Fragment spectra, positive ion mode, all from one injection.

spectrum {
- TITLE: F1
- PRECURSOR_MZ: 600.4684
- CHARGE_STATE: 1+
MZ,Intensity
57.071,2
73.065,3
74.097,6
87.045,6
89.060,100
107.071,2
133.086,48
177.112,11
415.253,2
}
Likely Polidocanol, CCCCCCCCCCCCOCCOCCOCCOCCOCCOCCOCCOCCOCCO or a close isomer (C30H62O10, [M+NH4]+). Likely class: Organooxygen compounds. (p = 0.88). tR 10.3 min.
Fragment ions: m/z 177.112 C8H17O4+ | m/z 133.086 C6H13O3+ | m/z 89.060 C4H9O2+ | m/z 87.045 C4H7O2+
Candidates for C30H62O10 [M+NH4]+, with the chance of each: Polidocanol, CCCCCCCCCCCCOCCOCCOCCOCCOCCOCCOCCOCCOCCO, p=88% | not listed, p=12%

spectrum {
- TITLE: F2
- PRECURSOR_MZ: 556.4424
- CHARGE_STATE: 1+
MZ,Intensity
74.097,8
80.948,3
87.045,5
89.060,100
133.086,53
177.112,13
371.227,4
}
Likely Octaethylene glycol monododecyl ether, CCCCCCCCCCCCOCCOCCOCCOCCOCCOCCOCCOCCO or a close isomer (C28H58O9, [M+NH4]+). Likely class: Organooxygen compounds. (p = 0.71). tR 10.3 min.
Fragment ions: m/z 177.112 C8H17O4+ | m/z 133.086 C6H13O3+ | m/z 89.060 C4H9O2+ | m/z 87.045 C4H7O2+
Candidates for C28H58O9 [M+NH4]+, with the chance of each: Octaethylene glycol monododecyl ether, CCCCCCCCCCCCOCCOCCOCCOCCOCCOCCOCCOCCO, p=71% | not listed, p=29%

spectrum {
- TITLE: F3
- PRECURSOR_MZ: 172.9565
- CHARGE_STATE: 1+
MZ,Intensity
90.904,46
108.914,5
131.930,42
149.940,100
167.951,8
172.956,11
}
Likely inorganic or metal-containing ion. (p = 0.80). tR 10.4 min.

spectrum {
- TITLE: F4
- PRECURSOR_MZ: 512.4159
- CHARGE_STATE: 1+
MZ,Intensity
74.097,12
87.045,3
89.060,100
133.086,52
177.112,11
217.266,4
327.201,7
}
[M+NH4]+ of C26H54O8; a weak lead is Dodecylheptaglycol, CCCCCCCCCCCCOCCOCCOCCOCCOCCOCCOCCO or something close to it. Likely class: Organooxygen compounds. (p = 0.57). tR 10.4 min.
Fragment ions: m/z 177.112 C8H17O4+ | m/z 133.086 C6H13O3+ | m/z 89.060 C4H9O2+
Candidates for C26H54O8 [M+NH4]+, with the chance of each: Dodecylheptaglycol, CCCCCCCCCCCCOCCOCCOCCOCCOCCOCCOCCO, p=57% | not listed, p=43%

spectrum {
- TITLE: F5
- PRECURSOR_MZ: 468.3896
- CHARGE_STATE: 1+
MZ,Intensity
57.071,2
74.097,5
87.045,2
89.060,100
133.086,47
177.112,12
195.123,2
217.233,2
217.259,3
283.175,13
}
C24H54NO7+; most likely C24H50O7 as [M+NH4]+. No structure assigned. Likely class: Organooxygen compounds. (p = 0.89). tR 10.4 min.
Fragment ions: m/z 283.175 C12H27O7+
Candidates for C24H50O7 [M+NH4]+, with the chance of each: Hexaethylene glycol monododecyl ether, CCCCCCCCCCCCOCCOCCOCCOCCOCCOCCO, p=15% | CCCCCCCCCCC(C)OCCOCCOCCOCCOCCOCCO (in silico), p=5% | CCCCCCCC(CCCC)OCCOCCOCCOCCOCCOCCO, p=4% | not listed, p=76%

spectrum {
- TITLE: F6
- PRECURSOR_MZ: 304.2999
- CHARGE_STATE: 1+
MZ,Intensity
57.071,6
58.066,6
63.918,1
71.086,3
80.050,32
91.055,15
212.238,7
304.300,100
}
Likely Benzododecinium, CCCCCCCCCCCC[N+](C)(C)Cc1ccccc1 or a close isomer (C21H38N, [M]+). (p = 0.71). tR 10.4 min.
Fragment ions: m/z 304.300 C21H38N+ (precursor) | m/z 212.238 C14H30N+ (loss of C7H8) | m/z 91.055 C7H7+ | m/z 80.050 C5H6N+ | m/z 71.086 C5H11+ | m/z 58.066 C3H8N+ | m/z 57.071 C4H9+
Candidates for C21H38N [M]+, with the chance of each: Benzododecinium, CCCCCCCCCCCC[N+](C)(C)Cc1ccccc1, p=71% | Cetylpyridinium, CCCCCCCCCCCCCCCC[n+]1ccccc1, p=6% | not listed, p=23%

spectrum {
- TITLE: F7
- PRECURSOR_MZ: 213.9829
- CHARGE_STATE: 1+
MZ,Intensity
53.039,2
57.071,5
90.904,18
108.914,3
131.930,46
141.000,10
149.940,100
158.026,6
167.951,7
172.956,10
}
Likely inorganic or metal-containing ion. (p = 0.80). tR 10.4 min.

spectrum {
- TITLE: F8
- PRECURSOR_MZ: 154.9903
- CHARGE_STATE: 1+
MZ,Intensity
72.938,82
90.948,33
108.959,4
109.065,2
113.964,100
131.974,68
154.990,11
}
Likely inorganic or metal-containing ion. (p = 0.80). tR 10.4 min.

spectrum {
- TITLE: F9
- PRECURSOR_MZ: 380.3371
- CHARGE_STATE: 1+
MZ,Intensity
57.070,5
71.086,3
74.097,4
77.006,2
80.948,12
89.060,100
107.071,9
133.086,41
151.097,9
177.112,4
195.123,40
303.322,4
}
[M+NH4]+ of C20H42O5; a weak lead is 3,6,9,12-Tetraoxatetracosan-1-ol, CCCCCCCCCCCCOCCOCCOCCOCCO or something close to it. Likely class: Organooxygen compounds. (p = 0.68). tR 10.4 min.
Fragment ions: m/z 195.123 C8H19O5+ | m/z 151.097 C6H15O4+ | m/z 107.071 C4H11O3+ | m/z 57.070 C4H9+
Candidates for C20H42O5 [M+NH4]+, with the chance of each: 3,6,9,12-Tetraoxatetracosan-1-ol, CCCCCCCCCCCCOCCOCCOCCOCCO, p=68% | 2-[2-[2-(2-dodecan-2-yloxyethoxy)ethoxy]ethoxy]ethanol, CCCCCCCCCCC(C)OCCOCCOCCOCCO, p=9% | 2-[2-[2-(2-dodecan-3-yloxyethoxy)ethoxy]ethoxy]ethanol, CCCCCCCCCC(CC)OCCOCCOCCOCCO, p=6% | not listed, p=17%

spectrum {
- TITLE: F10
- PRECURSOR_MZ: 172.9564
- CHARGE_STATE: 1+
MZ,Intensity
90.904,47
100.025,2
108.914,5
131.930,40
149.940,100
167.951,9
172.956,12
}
Likely inorganic or metal-containing ion. (p = 0.80). tR 10.4 min.

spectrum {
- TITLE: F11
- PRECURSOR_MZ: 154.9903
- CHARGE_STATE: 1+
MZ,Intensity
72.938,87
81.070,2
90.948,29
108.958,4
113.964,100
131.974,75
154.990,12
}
Likely inorganic or metal-containing ion. (p = 0.80). tR 10.5 min.

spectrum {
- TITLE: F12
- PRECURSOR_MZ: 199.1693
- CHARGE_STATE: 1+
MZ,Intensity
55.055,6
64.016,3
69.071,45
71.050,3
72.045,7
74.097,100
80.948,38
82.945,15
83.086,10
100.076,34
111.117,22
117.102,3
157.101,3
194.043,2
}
The ion is C12H23O2+. Much of the strong signal is not assigned to this ion. tR 10.5 min.

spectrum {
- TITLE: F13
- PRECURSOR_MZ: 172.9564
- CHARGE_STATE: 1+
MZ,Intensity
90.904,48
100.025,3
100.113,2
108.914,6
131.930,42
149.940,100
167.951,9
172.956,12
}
Likely inorganic or metal-containing ion. (p = 0.80). tR 10.5 min.

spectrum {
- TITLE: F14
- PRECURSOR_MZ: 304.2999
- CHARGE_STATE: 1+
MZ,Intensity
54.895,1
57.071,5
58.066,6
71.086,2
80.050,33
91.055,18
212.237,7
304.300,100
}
Likely Benzododecinium, CCCCCCCCCCCC[N+](C)(C)Cc1ccccc1 or a close isomer (C21H38N, [M]+). (p = 0.71). tR 10.6 min.
Fragment ions: m/z 304.300 C21H38N+ (precursor) | m/z 212.237 C14H30N+ (loss of C7H8) | m/z 91.055 C7H7+ | m/z 80.050 C5H6N+ | m/z 71.086 C5H11+ | m/z 58.066 C3H8N+ | m/z 57.071 C4H9+
Candidates for C21H38N [M]+, with the chance of each: Benzododecinium, CCCCCCCCCCCC[N+](C)(C)Cc1ccccc1, p=71% | Cetylpyridinium, CCCCCCCCCCCCCCCC[n+]1ccccc1, p=6% | not listed, p=23%

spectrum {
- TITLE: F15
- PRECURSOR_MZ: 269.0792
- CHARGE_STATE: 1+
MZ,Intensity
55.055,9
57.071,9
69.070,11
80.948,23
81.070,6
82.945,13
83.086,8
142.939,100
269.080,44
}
By mass alone: 83.086 C6H11+, 81.070 C6H9+, 69.070 C5H9+. Formula: undetermined. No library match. tR 10.6 min.

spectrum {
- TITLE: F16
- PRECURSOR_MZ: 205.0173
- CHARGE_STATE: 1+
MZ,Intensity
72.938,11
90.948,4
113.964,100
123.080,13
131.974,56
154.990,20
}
Likely inorganic or metal-containing ion. (p = 0.80). tR 10.6 min.

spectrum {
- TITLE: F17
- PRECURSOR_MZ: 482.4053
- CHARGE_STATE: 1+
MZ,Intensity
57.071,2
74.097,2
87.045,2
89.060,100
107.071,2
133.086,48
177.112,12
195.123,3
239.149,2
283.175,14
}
C25H56NO7+; most likely C25H52O7 as [M+NH4]+. No structure assigned. Likely class: Organooxygen compounds. (p = 0.89). tR 10.6 min.
Fragment ions: m/z 283.175 C12H27O7+
Candidates for C25H52O7 [M+NH4]+, with the chance of each: CCCCCCCCCCCCCOCCOCCOCCOCCOCCOCCO, p=27% | CCCCCCCCCCCC(C)OCCOCCOCCOCCOCCOCCO (in silico), p=8% | not listed, p=65%

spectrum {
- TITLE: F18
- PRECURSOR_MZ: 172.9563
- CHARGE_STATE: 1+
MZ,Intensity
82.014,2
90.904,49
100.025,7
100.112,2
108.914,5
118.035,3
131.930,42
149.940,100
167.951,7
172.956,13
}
Likely inorganic or metal-containing ion. (p = 0.80). tR 10.6 min.

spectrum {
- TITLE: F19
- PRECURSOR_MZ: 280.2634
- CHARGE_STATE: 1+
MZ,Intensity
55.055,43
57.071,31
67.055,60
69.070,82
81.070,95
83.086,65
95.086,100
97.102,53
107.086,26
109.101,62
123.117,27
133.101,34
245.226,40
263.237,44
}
Tentatively the lipid FA 18:2 amide (C18H33NO, [M+H]+). (p = 0.66). tR 10.7 min.
Fragment ions: m/z 263.237 C18H31O+ (loss of NH3) | m/z 245.226 C18H29+ (loss of H2O + NH3) | m/z 133.101 C10H13+ | m/z 123.117 C9H15+ | m/z 109.101 C8H13+ | m/z 107.086 C8H11+ | m/z 97.102 C7H13+ | m/z 95.086 C7H11+ | m/z 83.086 C6H11+ | m/z 81.070 C6H9+ | m/z 69.070 C5H9+ | m/z 67.055 C5H7+ | m/z 57.071 C4H9+ | m/z 55.055 C4H7+

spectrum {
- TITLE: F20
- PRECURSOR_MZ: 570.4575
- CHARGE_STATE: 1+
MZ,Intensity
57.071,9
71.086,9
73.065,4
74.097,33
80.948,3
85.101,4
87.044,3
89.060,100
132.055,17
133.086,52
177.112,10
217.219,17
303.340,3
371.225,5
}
Ion formula probably C29H64NO9+. Likely class: Organooxygen compounds. (p = 0.83). tR 10.7 min.
Fragment ions: m/z 177.112 C8H17O4+ | m/z 133.086 C6H13O3+ | m/z 89.060 C4H9O2+ | m/z 85.101 C6H13+ | m/z 73.065 C4H9O+ | m/z 71.086 C5H11+ | m/z 57.071 C4H9+

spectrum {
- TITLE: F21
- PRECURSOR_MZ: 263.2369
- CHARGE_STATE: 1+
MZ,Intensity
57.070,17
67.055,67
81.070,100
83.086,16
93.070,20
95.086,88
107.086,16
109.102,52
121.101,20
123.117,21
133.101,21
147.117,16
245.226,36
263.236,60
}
The ion is C18H31O+. Likely class: Fatty Acyls. (p = 1.00). tR 10.7 min.
Fragment ions: m/z 263.236 C18H31O+ (precursor) | m/z 245.226 C18H29+ (loss of H2O) | m/z 147.117 C11H15+ | m/z 133.101 C10H13+ | m/z 123.117 C9H15+ | m/z 121.101 C9H13+ | m/z 109.102 C8H13+ | m/z 107.086 C8H11+ | m/z 95.086 C7H11+ | m/z 93.070 C7H9+ | m/z 83.086 C6H11+ | m/z 81.070 C6H9+ | m/z 67.055 C5H7+ | m/z 57.070 C4H9+

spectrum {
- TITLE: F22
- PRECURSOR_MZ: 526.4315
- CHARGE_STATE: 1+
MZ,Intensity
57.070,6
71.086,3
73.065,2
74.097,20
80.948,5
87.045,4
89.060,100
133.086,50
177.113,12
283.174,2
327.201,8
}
Ion formula probably C27H60NO8+. Likely class: Organooxygen compounds. (p = 0.62). tR 10.7 min.
Fragment ions: m/z 327.201 C14H31O8+ | m/z 57.070 C4H9+

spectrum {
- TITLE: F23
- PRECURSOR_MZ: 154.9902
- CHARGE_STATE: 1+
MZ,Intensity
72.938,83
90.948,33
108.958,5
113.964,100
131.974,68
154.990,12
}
Likely inorganic or metal-containing ion. (p = 0.80). tR 10.7 min.

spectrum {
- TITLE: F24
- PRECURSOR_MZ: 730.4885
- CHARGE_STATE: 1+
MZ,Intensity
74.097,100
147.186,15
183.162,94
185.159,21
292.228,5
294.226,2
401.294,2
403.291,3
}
By mass alone: 74.097 C4H12N+. Tentative formulas, best first: C42H68NO9+, score 0.46. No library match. tR 10.8 min.

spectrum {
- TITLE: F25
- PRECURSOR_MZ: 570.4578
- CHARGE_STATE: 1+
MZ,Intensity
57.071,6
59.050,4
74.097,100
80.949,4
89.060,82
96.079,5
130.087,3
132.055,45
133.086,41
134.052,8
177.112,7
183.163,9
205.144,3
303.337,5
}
Ion formula probably C29H64NO9+. Likely class: Organooxygen compounds. (p = 0.83). tR 10.8 min.
Fragment ions: m/z 177.112 C8H17O4+ | m/z 133.086 C6H13O3+ | m/z 89.060 C4H9O2+ | m/z 59.050 C3H7O+ | m/z 57.071 C4H9+

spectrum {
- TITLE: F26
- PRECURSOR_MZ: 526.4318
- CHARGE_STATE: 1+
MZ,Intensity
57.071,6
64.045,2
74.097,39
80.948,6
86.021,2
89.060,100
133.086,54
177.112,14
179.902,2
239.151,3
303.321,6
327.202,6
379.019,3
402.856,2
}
Ion formula probably C27H60NO8+. Likely class: Organooxygen compounds. (p = 0.62). tR 10.8 min.
Fragment ions: m/z 327.202 C14H31O8+ | m/z 57.071 C4H9+

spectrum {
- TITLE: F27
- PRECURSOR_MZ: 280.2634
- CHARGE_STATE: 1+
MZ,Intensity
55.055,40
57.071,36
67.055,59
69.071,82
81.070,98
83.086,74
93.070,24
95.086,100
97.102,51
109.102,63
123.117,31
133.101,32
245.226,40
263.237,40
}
Tentatively the lipid FA 18:2 amide (C18H33NO, [M+H]+). (p = 0.66). tR 10.8 min.
Fragment ions: m/z 263.237 C18H31O+ (loss of NH3) | m/z 245.226 C18H29+ (loss of H2O + NH3) | m/z 133.101 C10H13+ | m/z 123.117 C9H15+ | m/z 109.102 C8H13+ | m/z 97.102 C7H13+ | m/z 95.086 C7H11+ | m/z 93.070 C7H9+ | m/z 83.086 C6H11+ | m/z 81.070 C6H9+ | m/z 69.071 C5H9+ | m/z 67.055 C5H7+ | m/z 57.071 C4H9+ | m/z 55.055 C4H7+

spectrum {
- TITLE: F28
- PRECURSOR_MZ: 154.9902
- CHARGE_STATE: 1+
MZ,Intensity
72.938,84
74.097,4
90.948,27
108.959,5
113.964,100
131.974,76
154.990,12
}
Likely inorganic or metal-containing ion. (p = 0.80). tR 10.8 min.

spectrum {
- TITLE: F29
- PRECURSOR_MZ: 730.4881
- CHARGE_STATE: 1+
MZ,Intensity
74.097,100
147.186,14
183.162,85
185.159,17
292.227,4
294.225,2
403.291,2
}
By mass alone: 74.097 C4H12N+. Tentative formulas, best first: C42H68NO9+, score 0.30. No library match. tR 10.8 min.

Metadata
Source given for the study: environmental samples
Instrument: Q Exactive
Preparation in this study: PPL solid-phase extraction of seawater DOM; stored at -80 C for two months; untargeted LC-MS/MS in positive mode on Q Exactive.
Sample metadata: method: LC-MS/MS positive mode, Q Exactive; material: seawater dissolved organic matter (PPL extract); setting: CTD cast seawater
Study: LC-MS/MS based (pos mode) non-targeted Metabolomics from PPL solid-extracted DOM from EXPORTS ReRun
